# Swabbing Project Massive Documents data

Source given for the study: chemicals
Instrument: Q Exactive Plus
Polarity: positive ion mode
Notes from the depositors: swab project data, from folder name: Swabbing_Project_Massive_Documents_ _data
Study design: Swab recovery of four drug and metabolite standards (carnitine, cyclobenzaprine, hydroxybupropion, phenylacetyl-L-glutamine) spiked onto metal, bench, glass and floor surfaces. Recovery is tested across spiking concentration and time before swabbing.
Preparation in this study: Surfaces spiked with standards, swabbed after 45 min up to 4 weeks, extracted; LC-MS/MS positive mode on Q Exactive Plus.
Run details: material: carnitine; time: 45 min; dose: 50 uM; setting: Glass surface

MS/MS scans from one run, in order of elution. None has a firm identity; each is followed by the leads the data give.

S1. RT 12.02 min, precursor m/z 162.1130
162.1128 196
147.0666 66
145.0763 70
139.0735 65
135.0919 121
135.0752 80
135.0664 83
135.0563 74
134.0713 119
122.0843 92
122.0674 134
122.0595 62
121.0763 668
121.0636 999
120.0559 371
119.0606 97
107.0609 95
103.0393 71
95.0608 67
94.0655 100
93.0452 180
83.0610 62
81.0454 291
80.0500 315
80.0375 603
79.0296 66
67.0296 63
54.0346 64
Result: Ion formula C7H16NO3+; adduct and structure open. A better scan would help confirm this. Much of the strong signal is not assigned to this ion.

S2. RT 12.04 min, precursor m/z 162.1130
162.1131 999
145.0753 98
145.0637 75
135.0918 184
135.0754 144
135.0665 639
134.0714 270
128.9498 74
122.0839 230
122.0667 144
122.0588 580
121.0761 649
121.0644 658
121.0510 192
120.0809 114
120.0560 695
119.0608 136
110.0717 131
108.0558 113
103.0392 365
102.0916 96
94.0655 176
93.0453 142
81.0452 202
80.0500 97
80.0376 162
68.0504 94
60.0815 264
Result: Ion formula C7H16NO3+; adduct and structure open.

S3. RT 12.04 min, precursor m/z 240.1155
200.1072 200
199.0984 252
198.2211 935
148.0983 155
136.0743 228
119.0604 188
111.1171 180 C8H15+ (C5H4ClNO lost)
110.0714 262
100.1124 180 C6H14N+ (C7H5ClO lost)
97.1015 314 C7H13+ (C6H6ClNO lost)
94.0656 148 C6H8N+ (C7H11ClO lost)
91.0424 161 C6H5N+•
85.1016 221 C6H13+ (C7H6ClNO lost)
83.0859 318 C6H11+ (C7H8ClNO lost)
69.0705 999 C5H9+ (C8H10ClNO lost)
60.0451 464 C2H6NO+ (C11H13Cl lost)
58.0659 355 C3H8N+ (C10H11ClO lost)
57.0705 420 C4H9+ (C9H10ClNO lost)
55.0549 496 C4H7+ (C9H12ClNO lost)
Result: Ion C13H19ClNO+, likely [M+H]+ of C13H18ClNO; structure open. A better scan would help confirm this. Confidence 0.73.

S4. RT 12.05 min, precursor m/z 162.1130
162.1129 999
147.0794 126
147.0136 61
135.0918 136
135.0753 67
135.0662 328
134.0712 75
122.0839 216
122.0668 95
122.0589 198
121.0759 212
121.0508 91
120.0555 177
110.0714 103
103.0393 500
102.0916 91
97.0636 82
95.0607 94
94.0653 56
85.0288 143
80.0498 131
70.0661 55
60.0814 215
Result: Ion formula C7H16NO3+; adduct and structure open.

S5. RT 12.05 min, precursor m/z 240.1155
223.0721 106
205.9191 87
198.2222 917
162.9751 97
147.0920 113
125.1326 117 C9H17+ (C4H2ClNO lost)
119.0607 128
111.1171 207 C8H15+ (C5H4ClNO lost)
97.1015 427 C7H13+ (C6H6ClNO lost)
97.0759 94
85.1017 130 C6H13+ (C7H6ClNO lost)
83.0861 392 C6H11+ (C7H8ClNO lost)
72.1013 88
69.0706 999 C5H9+ (C8H10ClNO lost)
60.0452 496 C2H6NO+ (C11H13Cl lost)
58.0658 191 C3H8N+ (C10H11ClO lost)
57.0706 269 C4H9+ (C9H10ClNO lost)
55.0550 505 C4H7+ (C9H12ClNO lost)
Result: Ion C13H19ClNO+, likely [M+H]+ of C13H18ClNO; structure open. A better scan would help confirm this. Confidence 0.73.

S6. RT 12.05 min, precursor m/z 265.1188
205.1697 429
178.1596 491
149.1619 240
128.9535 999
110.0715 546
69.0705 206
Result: Ion formula probably C13H17N2O4+. A better scan would help confirm this.

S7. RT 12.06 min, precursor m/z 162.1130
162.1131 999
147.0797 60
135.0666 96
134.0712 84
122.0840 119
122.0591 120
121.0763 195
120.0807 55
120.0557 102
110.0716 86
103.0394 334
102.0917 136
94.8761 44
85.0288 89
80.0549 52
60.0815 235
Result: Ion formula C7H16NO3+; adduct and structure open.

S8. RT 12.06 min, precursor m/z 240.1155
199.0978 74
198.2216 915
181.1952 116
147.0922 105
142.1597 55
136.0754 58 C8H10NO+ (C5H9Cl lost)
125.1327 63 C9H17+ (C4H2ClNO lost)
119.0605 143
111.1172 324 C8H15+ (C5H4ClNO lost)
104.9739 47
97.1017 325 C7H13+ (C6H6ClNO lost)
95.0858 56 C7H11+ (C6H8ClNO lost)
94.0656 116 C6H8N+ (C7H11ClO lost)
86.0972 95 C5H12N+ (C8H7ClO lost)
85.1016 150 C6H13+ (C7H6ClNO lost)
83.0862 491 C6H11+ (C7H8ClNO lost)
81.0703 52 C6H9+ (C7H10ClNO lost)
72.0812 71 C4H10N+ (C9H9ClO lost)
71.0861 104 C5H11+ (C8H8ClNO lost)
69.0705 999 C5H9+ (C8H10ClNO lost)
60.0452 337 C2H6NO+ (C11H13Cl lost)
58.0659 73 C3H8N+ (C10H11ClO lost)
57.0707 345 C4H9+ (C9H10ClNO lost)
55.0550 443 C4H7+ (C9H12ClNO lost)
Result: Ion C13H19ClNO+, likely [M+H]+ of C13H18ClNO; structure open. A better scan would help confirm this. Confidence 0.73.

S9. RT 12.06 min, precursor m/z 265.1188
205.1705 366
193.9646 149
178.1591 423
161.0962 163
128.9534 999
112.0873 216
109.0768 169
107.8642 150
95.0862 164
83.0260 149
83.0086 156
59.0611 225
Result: Ion formula probably C13H17N2O4+. A better scan would help confirm this.

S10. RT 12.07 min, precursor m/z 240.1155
198.2218 926
181.1944 73
147.0916 74
125.1328 75 C9H17+ (C4H2ClNO lost)
123.1172 49 C9H15+ (C4H4ClNO lost)
122.0966 66 C8H12N+ (C5H7ClO lost)
119.0604 125
114.1279 65 C7H16N+ (C6H3ClO lost)
114.0915 68 C6H12NO+ (C7H7Cl lost)
111.1173 253 C8H15+ (C5H4ClNO lost)
109.0758 51
100.1129 125 C6H14N+ (C7H5ClO lost)
100.0755 44 C5H10NO+ (C8H9Cl lost)
97.1016 430 C7H13+ (C6H6ClNO lost)
95.0857 101 C7H11+ (C6H8ClNO lost)
94.0655 68 C6H8N+ (C7H11ClO lost)
93.0701 57 C7H9+ (C6H10ClNO lost)
86.0972 63 C5H12N+ (C8H7ClO lost)
85.1017 125 C6H13+ (C7H6ClNO lost)
83.0861 537 C6H11+ (C7H8ClNO lost)
81.0707 73 C6H9+ (C7H10ClNO lost)
72.0814 80 C4H10N+ (C9H9ClO lost)
71.0862 115 C5H11+ (C8H8ClNO lost)
69.0706 999 C5H9+ (C8H10ClNO lost)
60.0451 374 C2H6NO+ (C11H13Cl lost)
58.0658 155 C3H8N+ (C10H11ClO lost)
57.0707 321 C4H9+ (C9H10ClNO lost)
55.0550 535 C4H7+ (C9H12ClNO lost)
Result: Ion C13H19ClNO+, likely [M+H]+ of C13H18ClNO; structure open. A better scan would help confirm this. Confidence 0.71.

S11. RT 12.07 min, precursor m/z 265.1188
247.2435 297
247.1694 234
247.1323 541
205.1698 415
198.2323 237
193.8438 221
193.2138 271
178.1596 999
159.0804 281 C11H11O+ (C2H6N2O3 lost)
131.0855 246 C10H11+ (C3H6N2O4 lost)
128.9539 645
115.0538 340 C9H7+ (C4H10N2O4 lost)
110.0714 330
109.1020 235 C8H13+ (C5H4N2O4 lost)
107.0861 283 C8H11+ (C5H6N2O4 lost)
105.0707 287 C8H9+ (C5H8N2O4 lost)
95.0861 473 C7H11+ (C6H6N2O4 lost)
95.0501 219 C6H7O+ (C7H10N2O3 lost)
93.0705 407 C7H9+ (C6H8N2O4 lost)
83.0498 341 C5H7O+ (C8H10N2O3 lost)
81.0704 382 C6H9+ (C7H8N2O4 lost)
79.0549 278 C6H7+ (C7H10N2O4 lost)
71.0499 257 C4H7O+ (C9H10N2O3 lost)
57.0707 316 C4H9+
Result: Ion formula probably C13H17N2O4+. A better scan would help confirm this. Confidence 0.85.

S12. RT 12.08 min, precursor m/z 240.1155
198.2218 911
181.1955 74
147.0915 130
140.0468 63
128.1434 82
125.1328 124 C9H17+ (C4H2ClNO lost)
119.0604 150
111.1173 205 C8H15+ (C5H4ClNO lost)
111.0921 45
109.1014 90 C8H13+ (C5H6ClNO lost)
106.0373 58
105.0336 81 C7H5O+ (C6H14ClN lost)
100.1122 93 C6H14N+ (C7H5ClO lost)
97.1015 395 C7H13+ (C6H6ClNO lost)
95.0495 60 C6H7O+ (C7H12ClN lost)
94.0654 87 C6H8N+ (C7H11ClO lost)
86.0969 65 C5H12N+ (C8H7ClO lost)
85.1016 129 C6H13+ (C7H6ClNO lost)
83.0861 463 C6H11+ (C7H8ClNO lost)
82.0733 46
81.0705 84 C6H9+ (C7H10ClNO lost)
72.0815 79 C4H10N+ (C9H9ClO lost)
71.0861 104 C5H11+ (C8H8ClNO lost)
69.0706 999 C5H9+ (C8H10ClNO lost)
60.0452 331 C2H6NO+ (C11H13Cl lost)
58.0659 115 C3H8N+ (C10H11ClO lost)
57.0707 296 C4H9+ (C9H10ClNO lost)
55.0550 512 C4H7+ (C9H12ClNO lost)
Result: Ion C13H19ClNO+, likely [M+H]+ of C13H18ClNO; structure open. A better scan would help confirm this. Confidence 0.73.

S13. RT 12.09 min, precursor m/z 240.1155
199.0984 37
198.2217 979
181.1945 110
164.0781 61
131.8244 35
127.1440 35
125.1323 102 C9H17+ (C4H2ClNO lost)
119.0605 82
114.1277 69 C7H16N+ (C6H3ClO lost)
111.1172 310 C8H15+ (C5H4ClNO lost)
100.1124 74 C6H14N+ (C7H5ClO lost)
97.1015 426 C7H13+ (C6H6ClNO lost)
95.0857 46 C7H11+ (C6H8ClNO lost)
94.0652 43 C6H8N+ (C7H11ClO lost)
86.0970 68 C5H12N+ (C8H7ClO lost)
85.1017 131 C6H13+ (C7H6ClNO lost)
83.0861 437 C6H11+ (C7H8ClNO lost)
81.0704 67 C6H9+ (C7H10ClNO lost)
71.0862 141 C5H11+ (C8H8ClNO lost)
69.0705 999 C5H9+ (C8H10ClNO lost)
67.0548 54 C5H7+ (C8H12ClNO lost)
60.0451 404 C2H6NO+ (C11H13Cl lost)
58.0659 70 C3H8N+ (C10H11ClO lost)
57.0707 261 C4H9+ (C9H10ClNO lost)
55.0550 563 C4H7+ (C9H12ClNO lost)
Result: Ion C13H19ClNO+, likely [M+H]+ of C13H18ClNO; structure open. A better scan would help confirm this. Confidence 0.73.

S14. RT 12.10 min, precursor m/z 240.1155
199.0981 38
198.2218 999
184.1899 35
181.1949 42
126.9720 51
125.1325 104 C9H17+ (C4H2ClNO lost)
119.0604 63
114.0913 67 C6H12NO+ (C7H7Cl lost)
111.1171 246 C8H15+ (C5H4ClNO lost)
109.1013 37
105.0337 60 C7H5O+ (C6H14ClN lost)
101.0227 35
100.1127 76 C6H14N+ (C7H5ClO lost)
97.1017 345 C7H13+ (C6H6ClNO lost)
95.0858 54 C7H11+ (C6H8ClNO lost)
94.0654 35
86.0968 94 C5H12N+ (C8H7ClO lost)
85.1015 92 C6H13+ (C7H6ClNO lost)
83.0861 417 C6H11+ (C7H8ClNO lost)
81.0703 58 C6H9+ (C7H10ClNO lost)
80.9487 45
72.0812 61 C4H10N+ (C9H9ClO lost)
71.0861 117 C5H11+ (C8H8ClNO lost)
69.0705 988 C5H9+ (C8H10ClNO lost)
60.0451 336 C2H6NO+ (C11H13Cl lost)
58.0659 75 C3H8N+ (C10H11ClO lost)
57.0706 302 C4H9+ (C9H10ClNO lost)
55.0550 493 C4H7+ (C9H12ClNO lost)
Result: Ion C13H19ClNO+, likely [M+H]+ of C13H18ClNO; structure open. A better scan would help confirm this. Confidence 0.73.

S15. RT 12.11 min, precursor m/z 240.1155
202.1901 33
198.2216 999
181.1951 111
164.0791 61
147.9501 37
128.1437 44
125.1325 92 C9H17+ (C4H2ClNO lost)
114.1279 54 C7H16N+ (C6H3ClO lost)
114.0918 35
111.1170 237 C8H15+ (C5H4ClNO lost)
106.0367 58
105.0338 64 C7H5O+ (C6H14ClN lost)
100.1124 46 C6H14N+ (C7H5ClO lost)
97.1017 420 C7H13+ (C6H6ClNO lost)
95.0861 69 C7H11+ (C6H8ClNO lost)
93.0703 33
86.0968 79 C5H12N+ (C8H7ClO lost)
85.1017 125 C6H13+ (C7H6ClNO lost)
83.0861 452 C6H11+ (C7H8ClNO lost)
81.0705 42 C6H9+ (C7H10ClNO lost)
72.0813 52 C4H10N+ (C9H9ClO lost)
71.0861 119 C5H11+ (C8H8ClNO lost)
69.0706 957 C5H9+ (C8H10ClNO lost)
60.0451 366 C2H6NO+ (C11H13Cl lost)
58.0658 70 C3H8N+ (C10H11ClO lost)
57.0706 235 C4H9+ (C9H10ClNO lost)
55.0550 518 C4H7+ (C9H12ClNO lost)
Result: Ion C13H19ClNO+, likely [M+H]+ of C13H18ClNO; structure open. A better scan would help confirm this. Confidence 0.73.
